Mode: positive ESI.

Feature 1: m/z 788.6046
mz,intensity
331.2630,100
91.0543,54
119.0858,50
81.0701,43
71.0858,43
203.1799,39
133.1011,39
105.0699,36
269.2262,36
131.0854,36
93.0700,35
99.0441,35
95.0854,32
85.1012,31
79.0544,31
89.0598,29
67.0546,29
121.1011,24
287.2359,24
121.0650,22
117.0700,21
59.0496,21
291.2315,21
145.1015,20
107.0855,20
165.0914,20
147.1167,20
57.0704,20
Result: Low-mass fragments fit 165.0914 C10H13O2+, 147.1167 C11H15+, 145.1015 C11H13+, 131.0854 C10H11+, 121.1011 C9H13+, 121.0650 C8H9O+, 119.0858 C9H11+, 117.0700 C9H9+, 107.0855 C8H11+, 105.0699 C8H9+, 99.0441 C5H7O2+, 95.0854 C7H11+, 93.0700 C7H9+, 91.0543 C7H7+, 89.0598 C4H9O2+, 85.1012 C6H13+, 81.0701 C6H9+, 79.0544 C6H7+, 71.0858 C5H11+, 67.0546 C5H7+, 59.0496 C3H7O+, 57.0704 C4H9+. It comes off at 601 s.

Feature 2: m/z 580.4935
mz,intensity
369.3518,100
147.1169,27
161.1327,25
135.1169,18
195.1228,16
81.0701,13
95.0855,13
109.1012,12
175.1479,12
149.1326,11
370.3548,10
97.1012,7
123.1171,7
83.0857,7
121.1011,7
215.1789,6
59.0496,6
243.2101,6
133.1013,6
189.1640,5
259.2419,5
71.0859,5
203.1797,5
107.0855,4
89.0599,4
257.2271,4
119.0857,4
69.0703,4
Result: Formula candidates: C35H66NO5+ (score 0.68, explains 82%). If right, neutral C35H62O5, [M+NH4]+. If C35H66NO5+: assigned ions: 259.2419 C19H31+, 257.2271 C19H29+, 243.2101 C18H27+, 215.1789 C16H23+, 203.1797 C15H23+, 195.1228 C8H19O5+, 189.1640 C14H21+, 175.1479 C13H19+, 161.1327 C12H17+, 149.1326 C11H17+, 147.1169 C11H15+, 135.1169 C10H15+, 123.1171 C9H15+, 121.1011 C9H13+, 109.1012 C8H13+, 107.0855 C8H11+, 97.1012 C7H13+, 95.0855 C7H11+, 83.0857 C6H11+, 81.0701 C6H9+, 71.0859 C5H11+, 59.0496 C3H7O+. It comes off at 600 s.

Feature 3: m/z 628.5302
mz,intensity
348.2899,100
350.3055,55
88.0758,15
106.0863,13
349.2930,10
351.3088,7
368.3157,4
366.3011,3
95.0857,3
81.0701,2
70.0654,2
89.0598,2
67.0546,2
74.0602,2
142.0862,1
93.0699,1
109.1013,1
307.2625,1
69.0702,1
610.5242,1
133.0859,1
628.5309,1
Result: Tentative composition C40H70NO4+. It comes off at 598 s.
Chance of each structure for C40H69NO4 [M+H]+: CCCCCC=CCC=CCCCCCCCC(=O)OC1CNCC1OC(=O)CCCCCCCC=CCC=CCCCCC 11%; CCCCCC=CCC=CCCCCCCCC(=O)OC1C(CN)C1OC(=O)CCCCCCCC=CCC=CCCCCC 4%; other 85%
Peak formulas, by exact mass: 88.0758 = C4H10NO+; 106.0863 = C4H12NO2+; 348.2899 = C22H38NO2+; 350.3055 = C22H40NO2+; 368.3157 = C22H42NO3+; 628.5309 = C40H70NO4+ (precursor)

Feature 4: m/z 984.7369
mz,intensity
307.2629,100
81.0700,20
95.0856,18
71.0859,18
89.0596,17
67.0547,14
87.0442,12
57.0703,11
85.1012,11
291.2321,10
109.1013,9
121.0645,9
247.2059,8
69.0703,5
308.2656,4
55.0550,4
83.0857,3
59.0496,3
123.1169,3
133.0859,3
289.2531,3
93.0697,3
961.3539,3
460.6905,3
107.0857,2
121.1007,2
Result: Low-mass fragments fit 109.1013 C8H13+, 95.0856 C7H11+, 89.0596 C4H9O2+, 87.0442 C4H7O2+, 85.1012 C6H13+, 81.0700 C6H9+, 71.0859 C5H11+, 67.0547 C5H7+, 57.0703 C4H9+. It comes off at 600 s.

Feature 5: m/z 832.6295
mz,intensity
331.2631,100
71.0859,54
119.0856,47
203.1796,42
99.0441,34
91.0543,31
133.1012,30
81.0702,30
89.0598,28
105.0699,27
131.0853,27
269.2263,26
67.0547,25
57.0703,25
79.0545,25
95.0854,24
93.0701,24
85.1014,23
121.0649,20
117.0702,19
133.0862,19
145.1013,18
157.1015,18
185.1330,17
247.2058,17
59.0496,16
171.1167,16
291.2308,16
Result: Low-mass fragments fit 171.1167 C13H15+, 157.1015 C12H13+, 145.1013 C11H13+, 131.0853 C10H11+, 121.0649 C8H9O+, 119.0856 C9H11+, 117.0702 C9H9+, 105.0699 C8H9+, 99.0441 C5H7O2+, 95.0854 C7H11+, 93.0701 C7H9+, 91.0543 C7H7+, 89.0598 C4H9O2+, 85.1014 C6H13+, 81.0702 C6H9+, 79.0545 C6H7+, 71.0859 C5H11+, 67.0547 C5H7+, 59.0496 C3H7O+, 57.0703 C4H9+. It comes off at 600 s.

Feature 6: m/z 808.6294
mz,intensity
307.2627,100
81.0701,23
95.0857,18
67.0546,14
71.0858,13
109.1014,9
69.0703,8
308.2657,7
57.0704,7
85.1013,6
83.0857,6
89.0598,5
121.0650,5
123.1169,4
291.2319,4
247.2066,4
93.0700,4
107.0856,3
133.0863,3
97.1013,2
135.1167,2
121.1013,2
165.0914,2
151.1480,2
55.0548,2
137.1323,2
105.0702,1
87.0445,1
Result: Low-mass fragments fit 121.0650 C8H9O+, 109.1014 C8H13+, 95.0857 C7H11+, 89.0598 C4H9O2+, 85.1013 C6H13+, 83.0857 C6H11+, 81.0701 C6H9+, 71.0858 C5H11+, 69.0703 C5H9+, 67.0546 C5H7+, 57.0704 C4H9+. It comes off at 607 s.

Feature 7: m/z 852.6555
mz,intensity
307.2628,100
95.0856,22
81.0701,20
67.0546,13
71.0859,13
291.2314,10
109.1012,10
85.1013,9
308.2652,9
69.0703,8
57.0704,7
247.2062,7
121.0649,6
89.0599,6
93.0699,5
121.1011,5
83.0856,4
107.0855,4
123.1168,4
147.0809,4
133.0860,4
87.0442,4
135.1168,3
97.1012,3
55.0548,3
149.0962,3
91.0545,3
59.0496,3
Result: Low-mass fragments fit 121.0649 C8H9O+, 109.1012 C8H13+, 95.0856 C7H11+, 89.0599 C4H9O2+, 85.1013 C6H13+, 81.0701 C6H9+, 71.0859 C5H11+, 69.0703 C5H9+, 67.0546 C5H7+, 57.0704 C4H9+. It comes off at 604 s.

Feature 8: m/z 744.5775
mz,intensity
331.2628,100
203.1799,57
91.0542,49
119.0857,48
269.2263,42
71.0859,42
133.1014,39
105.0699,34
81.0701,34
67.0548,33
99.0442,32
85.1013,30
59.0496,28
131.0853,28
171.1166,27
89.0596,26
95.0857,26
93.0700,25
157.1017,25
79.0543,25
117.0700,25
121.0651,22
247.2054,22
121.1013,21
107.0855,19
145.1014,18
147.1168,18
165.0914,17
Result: Formula candidates: C45H78NO7+ (score 0.77, explains 100%). If C45H78NO7+: assigned ions: 331.2628 C22H35O2+, 269.2263 C20H29+, 247.2054 C17H27O+, 203.1799 C15H23+, 171.1166 C13H15+, 165.0914 C10H13O2+, 157.1017 C12H13+, 147.1168 C11H15+, 145.1014 C11H13+, 131.0853 C10H11+, 121.1013 C9H13+, 121.0651 C8H9O+, 119.0857 C9H11+, 117.0700 C9H9+, 107.0855 C8H11+, 105.0699 C8H9+, 99.0442 C5H7O2+, 95.0857 C7H11+, 93.0700 C7H9+, 91.0542 C7H7+, 85.1013 C6H13+, 81.0701 C6H9+, 79.0543 C6H7+, 71.0859 C5H11+, 67.0548 C5H7+, 59.0496 C3H7O+. It comes off at 604 s.

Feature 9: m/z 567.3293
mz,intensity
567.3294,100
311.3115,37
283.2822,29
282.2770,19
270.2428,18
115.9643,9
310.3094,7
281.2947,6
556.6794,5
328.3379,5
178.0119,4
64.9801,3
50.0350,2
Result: The ion is C29H52KO8+. Another ion of the same compound would help confirm this. Much of the strong signal is not assigned to this ion. It comes off at 605 s.

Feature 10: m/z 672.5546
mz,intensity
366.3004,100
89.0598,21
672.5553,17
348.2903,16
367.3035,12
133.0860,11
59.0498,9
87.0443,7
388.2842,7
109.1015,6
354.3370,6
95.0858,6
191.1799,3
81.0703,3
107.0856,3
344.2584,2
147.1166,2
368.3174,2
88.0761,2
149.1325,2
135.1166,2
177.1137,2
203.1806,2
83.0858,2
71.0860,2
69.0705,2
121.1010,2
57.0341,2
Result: Tentative composition C42H74NO5+. It comes off at 599 s.
Peak formulas, by exact mass: 59.0498 = C3H7O+; 87.0443 = C4H7O2+; 95.0858 = C7H11+; 109.1015 = C8H13+; 348.2903 = C22H38NO2+; 354.3370 = C22H44NO2+; 366.3004 = C22H40NO3+; 388.2842 = C24H38NO3+; 672.5553 = C42H74NO5+ (precursor)

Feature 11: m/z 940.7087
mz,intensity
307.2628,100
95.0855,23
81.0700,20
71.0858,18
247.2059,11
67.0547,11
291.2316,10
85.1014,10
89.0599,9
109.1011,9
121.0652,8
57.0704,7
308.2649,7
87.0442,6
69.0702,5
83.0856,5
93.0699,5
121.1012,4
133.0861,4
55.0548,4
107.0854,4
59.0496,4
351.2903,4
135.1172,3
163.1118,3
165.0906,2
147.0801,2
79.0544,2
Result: Low-mass fragments fit 121.0652 C8H9O+, 109.1011 C8H13+, 95.0855 C7H11+, 89.0599 C4H9O2+, 87.0442 C4H7O2+, 85.1014 C6H13+, 83.0856 C6H11+, 81.0700 C6H9+, 71.0858 C5H11+, 69.0702 C5H9+, 67.0547 C5H7+, 57.0704 C4H9+. It comes off at 600 s.

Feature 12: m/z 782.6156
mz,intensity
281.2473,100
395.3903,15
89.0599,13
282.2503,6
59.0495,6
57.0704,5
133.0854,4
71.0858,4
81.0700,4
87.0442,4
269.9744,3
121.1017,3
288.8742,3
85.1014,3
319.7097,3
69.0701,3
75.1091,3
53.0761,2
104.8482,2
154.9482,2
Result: Low-mass fragments fit 89.0599 C4H9O2+, 59.0495 C3H7O+, 57.0704 C4H9+. It comes off at 606 s.

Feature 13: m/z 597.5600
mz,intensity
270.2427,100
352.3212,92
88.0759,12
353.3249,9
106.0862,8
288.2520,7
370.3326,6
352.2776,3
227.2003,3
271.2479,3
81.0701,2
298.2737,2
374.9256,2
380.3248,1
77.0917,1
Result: Low-mass fragments fit 106.0862 C4H12NO2+, 88.0759 C4H10NO+. It comes off at 608 s.

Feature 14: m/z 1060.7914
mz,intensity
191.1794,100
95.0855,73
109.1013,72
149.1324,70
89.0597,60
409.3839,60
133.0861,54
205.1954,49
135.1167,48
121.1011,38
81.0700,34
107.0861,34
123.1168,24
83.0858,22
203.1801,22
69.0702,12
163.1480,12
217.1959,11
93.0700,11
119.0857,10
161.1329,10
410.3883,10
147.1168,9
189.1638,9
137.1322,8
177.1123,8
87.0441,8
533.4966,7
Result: Low-mass fragments fit 163.1480 C12H19+, 161.1329 C12H17+, 149.1324 C11H17+, 147.1168 C11H15+, 137.1322 C10H17+, 135.1167 C10H15+, 123.1168 C9H15+, 121.1011 C9H13+, 119.0857 C9H11+, 109.1013 C8H13+, 107.0861 C8H11+, 95.0855 C7H11+, 93.0700 C7H9+, 89.0597 C4H9O2+, 87.0441 C4H7O2+, 83.0858 C6H11+, 81.0700 C6H9+, 69.0702 C5H9+. It comes off at 604 s.

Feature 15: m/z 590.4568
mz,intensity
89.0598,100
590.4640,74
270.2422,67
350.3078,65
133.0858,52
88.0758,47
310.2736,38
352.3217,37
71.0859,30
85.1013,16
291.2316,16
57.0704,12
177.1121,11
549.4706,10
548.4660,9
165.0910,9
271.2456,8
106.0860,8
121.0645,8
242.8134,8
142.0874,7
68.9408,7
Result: Low-mass fragments fit 121.0645 C8H9O+, 106.0860 C4H12NO2+, 89.0598 C4H9O2+, 88.0758 C4H10NO+, 85.1013 C6H13+, 71.0859 C5H11+, 57.0704 C4H9+. It comes off at 607 s.

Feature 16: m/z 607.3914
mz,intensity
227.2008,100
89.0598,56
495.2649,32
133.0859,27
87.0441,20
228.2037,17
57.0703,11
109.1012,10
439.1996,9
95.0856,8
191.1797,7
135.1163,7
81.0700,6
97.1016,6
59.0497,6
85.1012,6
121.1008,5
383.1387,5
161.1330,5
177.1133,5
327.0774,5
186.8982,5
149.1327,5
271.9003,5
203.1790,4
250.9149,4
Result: The ion is C38H56O4P+. This scan alone may not settle the call. It comes off at 603 s.

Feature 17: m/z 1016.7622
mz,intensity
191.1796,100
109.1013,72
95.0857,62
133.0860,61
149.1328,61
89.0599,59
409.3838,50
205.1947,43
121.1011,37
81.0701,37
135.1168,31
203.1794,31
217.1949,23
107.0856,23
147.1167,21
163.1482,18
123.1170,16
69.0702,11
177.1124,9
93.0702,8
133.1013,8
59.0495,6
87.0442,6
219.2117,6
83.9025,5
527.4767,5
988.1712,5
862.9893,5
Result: Low-mass fragments fit 163.1482 C12H19+, 149.1328 C11H17+, 147.1167 C11H15+, 135.1168 C10H15+, 123.1170 C9H15+, 121.1011 C9H13+, 109.1013 C8H13+, 107.0856 C8H11+, 95.0857 C7H11+, 93.0702 C7H9+, 89.0599 C4H9O2+, 87.0442 C4H7O2+, 81.0701 C6H9+, 69.0702 C5H9+, 59.0495 C3H7O+. It comes off at 605 s.

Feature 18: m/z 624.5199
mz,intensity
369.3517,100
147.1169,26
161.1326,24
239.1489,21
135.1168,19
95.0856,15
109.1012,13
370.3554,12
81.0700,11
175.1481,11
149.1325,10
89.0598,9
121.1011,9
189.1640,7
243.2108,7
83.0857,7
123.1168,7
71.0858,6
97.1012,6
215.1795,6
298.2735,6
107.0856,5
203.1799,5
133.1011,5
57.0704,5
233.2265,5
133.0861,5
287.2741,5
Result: Low-mass fragments fit 161.1326 C12H17+, 149.1325 C11H17+, 147.1169 C11H15+, 135.1168 C10H15+, 123.1168 C9H15+, 121.1011 C9H13+, 109.1012 C8H13+, 107.0856 C8H11+, 97.1012 C7H13+, 95.0856 C7H11+, 89.0598 C4H9O2+, 83.0857 C6H11+, 81.0700 C6H9+, 71.0858 C5H11+, 57.0704 C4H9+. It comes off at 598 s.

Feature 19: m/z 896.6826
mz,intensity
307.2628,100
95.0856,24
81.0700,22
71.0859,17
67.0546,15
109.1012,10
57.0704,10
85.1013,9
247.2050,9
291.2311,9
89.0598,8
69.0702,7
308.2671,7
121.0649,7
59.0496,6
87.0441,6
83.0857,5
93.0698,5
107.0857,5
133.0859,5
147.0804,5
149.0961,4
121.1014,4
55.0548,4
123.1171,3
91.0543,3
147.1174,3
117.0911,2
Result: Low-mass fragments fit 121.0649 C8H9O+, 109.1012 C8H13+, 107.0857 C8H11+, 95.0856 C7H11+, 93.0698 C7H9+, 89.0598 C4H9O2+, 87.0441 C4H7O2+, 85.1013 C6H13+, 83.0857 C6H11+, 81.0700 C6H9+, 71.0859 C5H11+, 69.0702 C5H9+, 67.0546 C5H7+, 59.0496 C3H7O+, 57.0704 C4H9+. It comes off at 603 s.

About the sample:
Organism or sample type: Mus musculus
Mass spectrometer: Q Exactive
Health: healthy
Material: serum
Extract: methanol-water (4:1)
Strain: C57BL/6N
Treatment: control (no sleep deprivation)
Method: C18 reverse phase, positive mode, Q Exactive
Study: ONR Primary - plasma
Keywords: sleep, GNPS, plasma, metabolomics
